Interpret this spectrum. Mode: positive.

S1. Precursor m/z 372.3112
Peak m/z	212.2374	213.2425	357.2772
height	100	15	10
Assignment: Best ion formula, uncertain: C21H42NO4+. tR 249 s.
Peaks: m/z 212.2374 C14H30N+ (loss of C7H12O4)

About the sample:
Organism: Homo sapiens
Acquired on: maXis
This injection: material: feces; method: reverse phase C18, ESI positive, maXis II; clinical group: healthy; extract: methanol-water (1:1)
Project: twin study
Tags: fecal, NAFLD, twins
